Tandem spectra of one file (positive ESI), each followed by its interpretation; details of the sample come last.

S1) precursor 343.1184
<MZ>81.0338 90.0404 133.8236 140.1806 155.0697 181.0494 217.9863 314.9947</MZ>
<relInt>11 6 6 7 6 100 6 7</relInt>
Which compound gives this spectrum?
Small ions: 155.0697 C8H11O3+, 81.0338 C5H5O+. Elutes at 111 s.

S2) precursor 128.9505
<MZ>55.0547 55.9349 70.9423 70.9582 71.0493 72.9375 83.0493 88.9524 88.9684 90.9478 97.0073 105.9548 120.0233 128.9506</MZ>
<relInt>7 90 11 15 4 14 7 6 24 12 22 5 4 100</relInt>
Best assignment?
Reads as inorganic or metal-containing ion. (p = 0.80). Elutes at 112 s.

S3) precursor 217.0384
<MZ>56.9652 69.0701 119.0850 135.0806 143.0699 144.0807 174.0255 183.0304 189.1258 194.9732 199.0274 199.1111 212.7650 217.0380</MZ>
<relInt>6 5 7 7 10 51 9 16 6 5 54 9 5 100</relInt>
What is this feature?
Losses from the precursor: H2O to 199.0274. Small ions: 143.0699 C7H11O3+, 69.0701 C5H9+. Elutes at 112 s.

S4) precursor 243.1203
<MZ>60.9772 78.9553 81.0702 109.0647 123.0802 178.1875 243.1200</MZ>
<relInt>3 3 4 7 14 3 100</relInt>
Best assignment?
Small ions: 81.0702 C6H9+. Elutes at 114 s.

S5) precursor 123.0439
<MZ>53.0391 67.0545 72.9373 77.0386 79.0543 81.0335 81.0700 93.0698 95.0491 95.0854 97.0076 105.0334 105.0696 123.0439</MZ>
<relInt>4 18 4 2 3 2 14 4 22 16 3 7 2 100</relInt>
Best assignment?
Ion C7H7O2+, likely [M+H]+ of C7H6O2; structure open. (p = 0.71). Elutes at 114 s.
Fragment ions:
- m/z 53.0391 C4H5+ (C3H2O2 lost)
- m/z 67.0545 C5H7+ (C2O2 lost)
- m/z 77.0386 C6H5+ (CH2O2 lost)
- m/z 79.0543 C6H7+ (CO2 lost)
- m/z 81.0335 C5H5O+ (C2H2O lost)
- m/z 95.0491 C6H7O+ (CO lost)
- m/z 105.0334 C7H5O+ (H2O lost)
- m/z 123.0439 precursor

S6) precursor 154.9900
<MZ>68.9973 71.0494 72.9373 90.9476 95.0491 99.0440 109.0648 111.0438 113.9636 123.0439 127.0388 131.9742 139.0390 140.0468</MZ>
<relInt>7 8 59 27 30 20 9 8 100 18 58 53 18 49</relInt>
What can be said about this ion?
Reads as iron adduct ion (FeC4H7N2O+). (p = 0.93). Elutes at 115 s.

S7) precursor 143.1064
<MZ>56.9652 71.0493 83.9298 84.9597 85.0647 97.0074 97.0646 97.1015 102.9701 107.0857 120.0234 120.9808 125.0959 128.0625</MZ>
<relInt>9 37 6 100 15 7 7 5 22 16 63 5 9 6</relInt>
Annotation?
Ion formula C8H15O2+; adduct and structure open. Some main peaks are unassigned, so the spectrum may be mixed. Elutes at 116 s.

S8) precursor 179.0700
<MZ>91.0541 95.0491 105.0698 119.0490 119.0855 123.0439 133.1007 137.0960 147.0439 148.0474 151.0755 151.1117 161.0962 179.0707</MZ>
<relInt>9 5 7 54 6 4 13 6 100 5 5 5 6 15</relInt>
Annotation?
Tentatively Methyl 4-hydroxycinnamate, COC(=O)C=Cc1ccc(O)cc1 or a related isomer (C10H10O3, [M+H]+). (p = 0.53). Elutes at 117 s.
Structure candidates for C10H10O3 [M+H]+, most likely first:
- Methyl 4-hydroxycinnamate, COC(=O)C=Cc1ccc(O)cc1 (39%)
- Coniferyl aldehyde, COc1cc(C=CC=O)ccc1O (7%)
- none of these (54%)
Fragment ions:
- m/z 91.0541 C7H7+ (C3H4O3 lost)
- m/z 95.0491 C6H7O+ (C4H4O2 lost)
- m/z 105.0698 C8H9+ (C2H2O3 lost)
- m/z 119.0490 C8H7O+ (C2H4O2 lost)
- m/z 123.0439 C7H7O2+ (C3H4O lost)
- m/z 147.0439 C9H7O2+ (CH4O lost)
- m/z 151.0755 C9H11O2+ (CO lost)
- m/z 179.0707 precursor

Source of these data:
Species: Homo sapiens
Instrument: Q Exactive
Sample metadata: method: C18 reverse phase, positive mode, Q Exactive; treatment: sleep restriction/sleep loss; extract: ethanol-water (9:1); material: stool; time: visit 2
Study: ONR Primary - Stool
Accession: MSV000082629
